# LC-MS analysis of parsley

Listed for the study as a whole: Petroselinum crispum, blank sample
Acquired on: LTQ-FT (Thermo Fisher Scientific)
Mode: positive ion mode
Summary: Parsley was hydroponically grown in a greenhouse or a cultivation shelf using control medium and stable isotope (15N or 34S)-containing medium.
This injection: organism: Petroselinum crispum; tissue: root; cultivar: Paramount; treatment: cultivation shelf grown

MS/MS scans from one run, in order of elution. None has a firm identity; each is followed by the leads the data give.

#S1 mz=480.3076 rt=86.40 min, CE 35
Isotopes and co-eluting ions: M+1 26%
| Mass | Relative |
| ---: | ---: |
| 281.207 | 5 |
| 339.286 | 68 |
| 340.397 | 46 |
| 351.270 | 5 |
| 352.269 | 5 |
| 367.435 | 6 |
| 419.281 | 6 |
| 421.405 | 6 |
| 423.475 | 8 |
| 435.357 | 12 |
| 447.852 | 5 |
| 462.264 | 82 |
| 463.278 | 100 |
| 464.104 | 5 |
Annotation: The ion is C23H47NO7P+. A better scan would help confirm this.

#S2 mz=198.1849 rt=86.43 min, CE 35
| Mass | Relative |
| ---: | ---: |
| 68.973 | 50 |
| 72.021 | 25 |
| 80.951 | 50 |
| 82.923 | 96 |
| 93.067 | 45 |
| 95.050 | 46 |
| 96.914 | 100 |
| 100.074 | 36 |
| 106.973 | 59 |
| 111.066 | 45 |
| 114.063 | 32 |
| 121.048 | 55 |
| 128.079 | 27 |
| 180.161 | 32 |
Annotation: Ion formula probably C12H24NO+. Much of the strong signal is not assigned to this ion.

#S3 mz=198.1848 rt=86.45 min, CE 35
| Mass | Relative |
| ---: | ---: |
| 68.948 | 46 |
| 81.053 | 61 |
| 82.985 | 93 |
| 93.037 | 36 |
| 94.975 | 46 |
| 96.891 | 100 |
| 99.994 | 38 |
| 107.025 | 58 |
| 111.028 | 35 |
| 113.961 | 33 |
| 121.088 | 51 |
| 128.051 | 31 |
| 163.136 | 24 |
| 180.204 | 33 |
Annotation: Ion formula probably C12H24NO+. Much of the strong signal is not assigned to this ion. The spectrum may be mixed.

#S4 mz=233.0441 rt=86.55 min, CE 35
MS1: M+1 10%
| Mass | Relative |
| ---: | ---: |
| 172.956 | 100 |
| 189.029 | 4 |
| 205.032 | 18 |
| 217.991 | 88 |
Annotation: Likely inorganic or metal-containing ion. A better scan would help confirm this. (p = 0.78)

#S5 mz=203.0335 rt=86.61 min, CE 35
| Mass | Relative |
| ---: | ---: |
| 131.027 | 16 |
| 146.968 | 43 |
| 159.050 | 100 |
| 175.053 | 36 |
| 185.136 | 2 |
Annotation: Ion formula probably C11H7O4+. A better scan would help confirm this. Much of the strong signal is not assigned to this ion.

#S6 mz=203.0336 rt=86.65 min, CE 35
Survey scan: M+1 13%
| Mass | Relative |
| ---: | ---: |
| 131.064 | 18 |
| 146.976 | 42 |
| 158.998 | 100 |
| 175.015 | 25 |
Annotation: Ion formula probably C11H7O4+. A better scan would help confirm this. Much of the strong signal is not assigned to this ion.

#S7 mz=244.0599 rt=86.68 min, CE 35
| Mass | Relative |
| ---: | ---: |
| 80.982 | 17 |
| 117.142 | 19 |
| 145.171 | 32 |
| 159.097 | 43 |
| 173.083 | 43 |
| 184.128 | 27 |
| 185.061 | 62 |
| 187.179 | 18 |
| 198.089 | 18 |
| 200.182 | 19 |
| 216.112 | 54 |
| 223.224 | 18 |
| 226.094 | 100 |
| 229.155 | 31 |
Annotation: No confident formula. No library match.

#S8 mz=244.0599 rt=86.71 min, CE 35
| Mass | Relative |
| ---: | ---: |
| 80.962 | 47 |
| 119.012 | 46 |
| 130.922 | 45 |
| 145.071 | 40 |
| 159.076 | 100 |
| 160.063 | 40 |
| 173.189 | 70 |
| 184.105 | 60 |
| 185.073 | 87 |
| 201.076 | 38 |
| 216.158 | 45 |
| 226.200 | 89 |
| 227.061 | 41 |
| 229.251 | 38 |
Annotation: Ion formula probably C13H10NO4+. Another ion of the same compound would help confirm this. Much of the strong signal is not assigned to this ion. The spectrum may be mixed.

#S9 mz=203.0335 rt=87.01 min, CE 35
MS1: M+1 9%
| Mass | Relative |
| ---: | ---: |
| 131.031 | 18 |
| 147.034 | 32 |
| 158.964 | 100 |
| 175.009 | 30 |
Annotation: Likely inorganic or metal-containing ion. A better scan would help confirm this. (p = 0.78)

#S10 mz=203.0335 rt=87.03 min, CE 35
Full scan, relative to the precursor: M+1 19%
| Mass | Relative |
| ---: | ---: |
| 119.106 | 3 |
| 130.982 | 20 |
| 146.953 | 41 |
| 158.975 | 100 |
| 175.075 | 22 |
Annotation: Likely inorganic or metal-containing ion. (p = 0.65)

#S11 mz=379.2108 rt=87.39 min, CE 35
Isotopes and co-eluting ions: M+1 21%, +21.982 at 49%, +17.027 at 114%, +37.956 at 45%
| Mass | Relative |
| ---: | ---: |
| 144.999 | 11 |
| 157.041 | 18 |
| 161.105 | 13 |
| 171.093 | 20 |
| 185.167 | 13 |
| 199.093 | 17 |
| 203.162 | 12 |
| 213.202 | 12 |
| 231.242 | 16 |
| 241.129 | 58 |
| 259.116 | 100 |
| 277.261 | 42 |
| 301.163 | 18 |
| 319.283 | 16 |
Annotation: Ion formula probably C21H31O6+. A better scan would help confirm this. Much of the strong signal is not assigned to this ion.

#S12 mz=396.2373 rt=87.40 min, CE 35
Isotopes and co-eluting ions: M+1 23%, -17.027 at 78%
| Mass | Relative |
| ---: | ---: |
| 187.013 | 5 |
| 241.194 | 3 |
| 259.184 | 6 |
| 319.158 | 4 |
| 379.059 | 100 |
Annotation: Ion formula probably C21H34NO6+. Another ion of the same compound would help confirm this. Much of the strong signal is not assigned to this ion.

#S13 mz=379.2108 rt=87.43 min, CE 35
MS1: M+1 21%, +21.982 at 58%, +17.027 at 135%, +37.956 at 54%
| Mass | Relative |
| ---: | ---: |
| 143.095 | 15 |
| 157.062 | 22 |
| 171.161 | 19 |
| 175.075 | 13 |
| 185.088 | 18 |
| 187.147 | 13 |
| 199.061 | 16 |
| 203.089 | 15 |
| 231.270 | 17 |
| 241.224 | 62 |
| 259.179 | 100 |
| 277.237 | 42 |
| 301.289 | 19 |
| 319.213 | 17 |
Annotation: Ion formula probably C21H31O6+. A better scan would help confirm this. Much of the strong signal is not assigned to this ion.

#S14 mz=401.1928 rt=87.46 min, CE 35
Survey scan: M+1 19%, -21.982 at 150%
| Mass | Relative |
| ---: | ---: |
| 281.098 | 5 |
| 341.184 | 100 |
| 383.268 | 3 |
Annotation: Ion formula probably C21H30NaO6+. Another ion of the same compound would help confirm this. Much of the strong signal is not assigned to this ion.

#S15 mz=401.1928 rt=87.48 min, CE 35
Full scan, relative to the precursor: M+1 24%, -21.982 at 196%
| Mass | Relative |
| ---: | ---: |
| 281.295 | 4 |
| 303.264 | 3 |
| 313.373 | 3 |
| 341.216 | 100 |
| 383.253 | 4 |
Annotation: Ion formula probably C21H30NaO6+. Another ion of the same compound would help confirm this. Much of the strong signal is not assigned to this ion.

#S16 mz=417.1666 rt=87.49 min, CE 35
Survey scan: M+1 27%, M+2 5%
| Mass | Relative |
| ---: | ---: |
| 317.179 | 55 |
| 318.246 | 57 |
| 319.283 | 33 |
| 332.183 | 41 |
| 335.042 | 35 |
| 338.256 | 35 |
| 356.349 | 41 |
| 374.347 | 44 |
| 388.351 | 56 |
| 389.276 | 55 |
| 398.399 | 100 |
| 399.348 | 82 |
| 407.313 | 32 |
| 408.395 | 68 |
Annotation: Ion formula probably C21H30KO6+. Another ion of the same compound would help confirm this. Much of the strong signal is not assigned to this ion.

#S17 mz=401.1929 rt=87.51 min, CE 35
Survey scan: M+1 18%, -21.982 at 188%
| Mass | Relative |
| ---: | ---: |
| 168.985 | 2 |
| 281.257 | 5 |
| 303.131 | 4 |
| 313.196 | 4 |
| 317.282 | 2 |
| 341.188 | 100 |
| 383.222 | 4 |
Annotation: Ion formula probably C21H30NaO6+. Another ion of the same compound would help confirm this. Much of the strong signal is not assigned to this ion.

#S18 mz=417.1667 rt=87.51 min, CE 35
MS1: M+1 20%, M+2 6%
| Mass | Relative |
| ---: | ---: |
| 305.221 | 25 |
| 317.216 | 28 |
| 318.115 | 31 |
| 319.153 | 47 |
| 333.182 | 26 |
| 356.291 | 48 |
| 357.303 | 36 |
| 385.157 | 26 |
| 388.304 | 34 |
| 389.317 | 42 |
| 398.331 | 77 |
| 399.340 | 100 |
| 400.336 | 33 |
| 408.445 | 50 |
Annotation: Ion formula probably C21H30KO6+. Another ion of the same compound would help confirm this. Much of the strong signal is not assigned to this ion.

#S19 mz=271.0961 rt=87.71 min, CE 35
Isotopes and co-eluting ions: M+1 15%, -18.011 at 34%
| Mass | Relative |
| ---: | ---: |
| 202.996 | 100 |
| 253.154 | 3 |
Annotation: The ion is C16H15O4+. A better scan would help confirm this. Much of the strong signal is not assigned to this ion.

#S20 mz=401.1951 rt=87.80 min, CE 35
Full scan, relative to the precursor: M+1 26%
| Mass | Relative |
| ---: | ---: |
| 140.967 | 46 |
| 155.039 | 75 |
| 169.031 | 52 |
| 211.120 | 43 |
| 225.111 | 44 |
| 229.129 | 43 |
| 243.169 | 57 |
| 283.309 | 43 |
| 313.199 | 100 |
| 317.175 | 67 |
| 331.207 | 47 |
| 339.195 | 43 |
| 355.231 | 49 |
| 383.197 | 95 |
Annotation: No confident formula. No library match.

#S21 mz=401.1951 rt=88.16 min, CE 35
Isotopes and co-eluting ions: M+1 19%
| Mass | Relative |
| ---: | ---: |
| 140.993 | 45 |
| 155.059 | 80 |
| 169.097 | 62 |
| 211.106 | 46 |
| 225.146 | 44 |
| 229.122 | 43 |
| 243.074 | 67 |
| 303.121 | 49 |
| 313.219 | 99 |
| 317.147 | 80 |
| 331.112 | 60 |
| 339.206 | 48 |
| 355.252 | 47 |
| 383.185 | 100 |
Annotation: Precursor loses H2O to 383.185. No confident formula. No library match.

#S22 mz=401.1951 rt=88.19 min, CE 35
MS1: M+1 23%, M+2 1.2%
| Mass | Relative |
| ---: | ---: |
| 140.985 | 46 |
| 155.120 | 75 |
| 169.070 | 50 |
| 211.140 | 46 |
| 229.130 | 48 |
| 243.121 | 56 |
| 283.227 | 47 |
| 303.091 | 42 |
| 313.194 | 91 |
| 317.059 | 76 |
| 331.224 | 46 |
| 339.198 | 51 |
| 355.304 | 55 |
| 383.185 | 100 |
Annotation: Ion formula probably C23H29O6+. Much of the strong signal is not assigned to this ion.

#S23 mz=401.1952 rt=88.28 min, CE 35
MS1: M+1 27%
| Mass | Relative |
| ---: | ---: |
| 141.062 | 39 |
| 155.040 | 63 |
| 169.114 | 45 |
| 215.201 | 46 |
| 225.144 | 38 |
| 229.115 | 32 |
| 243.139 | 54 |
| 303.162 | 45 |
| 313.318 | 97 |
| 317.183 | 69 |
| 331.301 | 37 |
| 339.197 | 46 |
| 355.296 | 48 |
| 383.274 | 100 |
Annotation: No confident formula. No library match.

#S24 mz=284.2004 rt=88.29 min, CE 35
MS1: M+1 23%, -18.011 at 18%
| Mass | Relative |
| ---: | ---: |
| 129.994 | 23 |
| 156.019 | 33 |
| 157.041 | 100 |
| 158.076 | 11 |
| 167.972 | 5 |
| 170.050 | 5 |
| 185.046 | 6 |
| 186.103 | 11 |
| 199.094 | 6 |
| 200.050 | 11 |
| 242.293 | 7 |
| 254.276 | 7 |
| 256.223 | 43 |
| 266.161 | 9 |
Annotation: Ion formula probably C19H26NO+. A better scan would help confirm this. Much of the strong signal is not assigned to this ion.

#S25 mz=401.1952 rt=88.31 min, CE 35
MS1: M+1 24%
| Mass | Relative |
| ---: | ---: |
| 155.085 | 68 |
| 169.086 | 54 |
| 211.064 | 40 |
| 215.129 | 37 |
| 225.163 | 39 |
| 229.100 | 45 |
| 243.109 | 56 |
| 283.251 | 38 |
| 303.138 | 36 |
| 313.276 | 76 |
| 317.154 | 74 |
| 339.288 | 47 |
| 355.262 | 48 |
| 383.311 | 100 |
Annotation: Precursor loses C6H8O6 to 225.163. No confident formula. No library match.

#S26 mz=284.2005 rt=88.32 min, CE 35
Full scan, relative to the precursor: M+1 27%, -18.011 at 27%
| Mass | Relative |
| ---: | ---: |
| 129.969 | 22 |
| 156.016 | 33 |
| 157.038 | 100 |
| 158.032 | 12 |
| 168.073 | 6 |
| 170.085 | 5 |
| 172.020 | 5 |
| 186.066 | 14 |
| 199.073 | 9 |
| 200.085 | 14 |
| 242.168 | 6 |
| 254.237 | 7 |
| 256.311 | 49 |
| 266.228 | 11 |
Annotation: Ion formula probably C19H26NO+. A better scan would help confirm this. Much of the strong signal is not assigned to this ion.

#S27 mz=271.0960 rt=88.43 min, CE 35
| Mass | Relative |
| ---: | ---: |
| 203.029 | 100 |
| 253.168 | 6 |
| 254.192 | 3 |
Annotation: Ion formula probably C16H15O4+. Much of the strong signal is not assigned to this ion. The spectrum may be mixed.

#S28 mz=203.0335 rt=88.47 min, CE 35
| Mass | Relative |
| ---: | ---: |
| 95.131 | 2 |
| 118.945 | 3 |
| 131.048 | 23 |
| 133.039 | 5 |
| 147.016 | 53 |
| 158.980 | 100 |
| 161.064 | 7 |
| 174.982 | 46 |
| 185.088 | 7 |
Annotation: Likely inorganic or metal-containing ion. A better scan would help confirm this. (p = 0.78)

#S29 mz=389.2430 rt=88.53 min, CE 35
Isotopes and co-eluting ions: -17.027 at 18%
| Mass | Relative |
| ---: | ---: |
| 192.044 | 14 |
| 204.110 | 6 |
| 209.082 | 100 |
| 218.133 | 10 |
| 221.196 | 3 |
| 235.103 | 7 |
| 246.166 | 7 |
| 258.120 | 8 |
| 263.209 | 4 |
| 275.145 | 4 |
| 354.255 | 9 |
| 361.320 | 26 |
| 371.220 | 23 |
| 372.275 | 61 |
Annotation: Ion formula probably C22H33N2O4+. Much of the strong signal is not assigned to this ion.
